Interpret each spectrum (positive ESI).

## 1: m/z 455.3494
STRONG (>20%): m/z 455.354 [C30H47O3+ (precursor)]
WEAK (<20%): m/z 100.111 117.066 119.084 121.102 [C9H13+] 123.080 [C8H11O+] 129.070 [C10H9+] 133.101 [C10H13+] 144.012 147.114 153.003 161.082 169.015 189.020 212.088 217.153 223.178 233.189 [C16H25O+] 234.187 242.125 242.161 249.119 264.081 283.149 287.214 299.210 313.228 314.300 330.198 359.280 371.688 373.753 436.310 437.343 [C30H45O2+] 438.346 439.411
ID: Tentative composition C30H47O3+. Confidence 0.83. Observed at 476 s.

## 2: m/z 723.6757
STRONG (>20%): m/z 362.339 [C24H44NO+] 363.347
WEAK (<20%): m/z 100.074 [C5H10NO+] 100.109 135.120 157.100 [C12H13+] 168.138 [C10H18NO+] 181.118 191.172 201.126 [C14H17O+] 203.103 237.120 245.234 262.175 267.243 [C16H31N2O+] 270.182 278.130 280.259 328.232 334.208 377.179 383.176 384.325 [C26H42NO+] 415.330 [C26H43N2O2+] 423.263 432.292 453.212 466.409 486.305 535.462 580.352 705.487 706.518 720.460 720.508 721.449
ID: Tentative composition C48H87N2O2+. This ion alone may not settle the call. Confidence 0.65. Observed at 483 s.

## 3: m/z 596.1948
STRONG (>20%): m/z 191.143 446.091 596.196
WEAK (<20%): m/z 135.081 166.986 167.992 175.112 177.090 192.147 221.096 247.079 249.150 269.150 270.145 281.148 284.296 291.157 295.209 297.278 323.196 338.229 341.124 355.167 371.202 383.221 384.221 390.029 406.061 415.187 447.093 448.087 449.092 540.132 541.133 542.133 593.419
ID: Neutral losses: C4H8 to 540.132. Formula: undetermined. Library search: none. Observed at 477 s.

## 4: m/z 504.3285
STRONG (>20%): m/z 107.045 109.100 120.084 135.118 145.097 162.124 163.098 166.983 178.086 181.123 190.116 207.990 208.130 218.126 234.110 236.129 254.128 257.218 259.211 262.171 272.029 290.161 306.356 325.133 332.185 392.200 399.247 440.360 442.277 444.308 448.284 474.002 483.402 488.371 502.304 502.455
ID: The ion is C27H47NNaO6+. A better scan would help confirm this. Observed at 460 s.

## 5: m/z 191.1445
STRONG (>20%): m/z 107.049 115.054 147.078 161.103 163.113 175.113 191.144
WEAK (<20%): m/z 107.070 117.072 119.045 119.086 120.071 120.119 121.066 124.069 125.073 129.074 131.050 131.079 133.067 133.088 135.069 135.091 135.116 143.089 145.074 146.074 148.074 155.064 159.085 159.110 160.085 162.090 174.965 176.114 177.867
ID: Tentative composition C13H19O+. A better scan would help confirm this. Observed at 461 s.

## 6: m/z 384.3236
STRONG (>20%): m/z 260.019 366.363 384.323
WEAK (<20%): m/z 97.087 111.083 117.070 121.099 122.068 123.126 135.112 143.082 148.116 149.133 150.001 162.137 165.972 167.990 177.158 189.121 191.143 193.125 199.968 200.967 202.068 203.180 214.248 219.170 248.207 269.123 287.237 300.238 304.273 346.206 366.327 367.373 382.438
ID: Tentative composition C26H42NO+. A better scan would help confirm this. Observed at 485 s.

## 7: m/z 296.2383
STRONG (>20%): m/z 134.097 [C9H12N+] 210.129 [C15H16N+] 296.236 [C21H30N+ (precursor)]
WEAK (<20%): m/z 106.063 119.063 120.085 121.087 124.027 134.066 135.101 148.113 [C10H14N+] 148.149 149.114 161.088 162.129 [C11H16N+] 168.869 170.007 170.094 171.116 176.152 180.083 182.097 190.157 191.162 194.107 196.110 197.118 211.132 212.143 224.139 225.152 226.157 238.163 239.167 240.166 288.876
ID: C21H30N+; most likely C21H29N as [M+H]+. No structure assigned. A better scan would help confirm this. Confidence 0.72. Observed at 477 s.

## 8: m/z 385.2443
STRONG (>20%): m/z 102.012 160.995 273.120 [C11H21N4S2+] 385.246 [C19H37N4S2+ (precursor)]
WEAK (<20%): m/z 118.965 118.981 134.110 162.001 163.000 163.144 173.098 176.141 185.102 191.113 192.137 200.963 202.126 231.082 231.106 233.020 268.222 273.165 274.121 275.117 338.339 340.381 375.341 383.335
ID: C19H37N4S2+; most likely C19H36N4S2 as [M+H]+. No structure assigned. Confidence 0.79. Observed at 514 s.
Possible structures for C19H36N4S2 [M+H]+ (probability): 4,6-bis(octylsulfanyl)-1,3,5-triazin-2-amine, CCCCCCCCSc1nc(N)nc(SCCCCCCCC)n1: 23%; 6-(dioctylamino)-1H-1,3,5-triazine-2,4-dithione, CCCCCCCCN(CCCCCCCC)c1nc(=S)[nH]c(=S)[nH]1: 9%; CCCCC(CC)CSc1nc(N)nc(SCC(CC)CCCC)n1 (in silico): 7%; 6-[bis(2-ethylhexyl)amino]-1H-1,3,5-triazine-2,4-dithione, CCCCC(CC)CN(CC(CC)CCCC)c1nc(=S)[nH]c(=S)[nH]1: 3%; other: 58%

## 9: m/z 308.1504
STRONG (>20%): m/z 167.993 [C7H6NS2+]
WEAK (<20%): m/z 168.996 169.988 308.147 [C17H26NS2+ (precursor)]
ID: [M+H]+ of C17H25NS2; a weak lead is 2-decylsulfanyl-1,3-benzothiazole, CCCCCCCCCCSc1nc2ccccc2s1 or something close to it. Class: Benzothiazoles. Confidence 0.51. Observed at 499 s.
Possible structures for C17H25NS2 [M+H]+ (probability): 2-decylsulfanyl-1,3-benzothiazole, CCCCCCCCCCSc1nc2ccccc2s1: 51%; other: 49%

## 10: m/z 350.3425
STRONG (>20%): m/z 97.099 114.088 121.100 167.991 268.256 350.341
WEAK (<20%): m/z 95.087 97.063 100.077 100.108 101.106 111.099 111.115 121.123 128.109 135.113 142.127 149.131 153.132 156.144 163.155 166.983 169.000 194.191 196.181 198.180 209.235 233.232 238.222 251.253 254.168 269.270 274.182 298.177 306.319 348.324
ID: Tentative composition C23H44NO+. A better scan would help confirm this. Observed at 489 s.

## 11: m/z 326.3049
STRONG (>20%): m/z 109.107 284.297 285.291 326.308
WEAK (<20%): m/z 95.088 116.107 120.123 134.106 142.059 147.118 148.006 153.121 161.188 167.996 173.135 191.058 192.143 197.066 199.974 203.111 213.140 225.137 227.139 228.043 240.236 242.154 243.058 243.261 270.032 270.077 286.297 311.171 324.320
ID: The ion is C20H40NO2+. Some main peaks are unassigned, so the spectrum may be mixed. Observed at 467 s.

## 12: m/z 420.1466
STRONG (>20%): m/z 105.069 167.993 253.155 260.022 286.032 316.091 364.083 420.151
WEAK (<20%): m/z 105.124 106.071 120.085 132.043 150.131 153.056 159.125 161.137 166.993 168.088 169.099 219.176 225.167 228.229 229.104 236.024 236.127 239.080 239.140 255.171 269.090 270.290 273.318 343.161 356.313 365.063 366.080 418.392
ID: Neutral losses: C4H8 to 364.083. Formula: undetermined. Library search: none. Observed at 464 s.

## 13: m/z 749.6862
STRONG (>20%): m/z 386.341 387.344
WEAK (<20%): m/z 364.358 365.363 388.359 [C26H46NO+] 389.370 413.265 414.273 705.513 706.518
ID: Tentative composition C48H90N2NaO2+. Confidence 0.81. Observed at 504 s.

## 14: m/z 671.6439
STRONG (>20%): m/z 310.308 [C20H40NO+] 311.313 362.339 [C24H44NO+]
WEAK (<20%): m/z 198.185 280.263 [C18H34NO+] 312.320 363.347
ID: A weak lead: FA 22:2 amide, C22H41NO, [2M+H]+. This ion alone may not settle the call. Confidence 0.55. Observed at 482 s.

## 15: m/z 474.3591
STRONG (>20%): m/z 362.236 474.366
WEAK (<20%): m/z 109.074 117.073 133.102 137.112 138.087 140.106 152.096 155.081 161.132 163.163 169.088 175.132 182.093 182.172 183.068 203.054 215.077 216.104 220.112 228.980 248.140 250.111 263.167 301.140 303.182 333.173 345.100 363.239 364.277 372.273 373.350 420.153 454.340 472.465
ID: By mass alone: 161.132 C12H17+, 133.102 C10H13+. Formula: undetermined. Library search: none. Observed at 505 s.

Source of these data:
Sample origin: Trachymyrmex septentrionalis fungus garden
MS platform: maXis
Preparation in this study: Fungus gardens extracted with dichloromethane:methanol 2:1; UltiMate 3000 UPLC, Kinetex C18 1.7 um 50x2.1 mm column, maXis Q-TOF, ESI positive.
Sample metadata: method: reverse phase C18, ESI positive, maXis Q-TOF; extract: dichloromethane-methanol 2:1; material: fungus garden; latitude and longitude as deposited: 33.01 N, 81.90 W
Title: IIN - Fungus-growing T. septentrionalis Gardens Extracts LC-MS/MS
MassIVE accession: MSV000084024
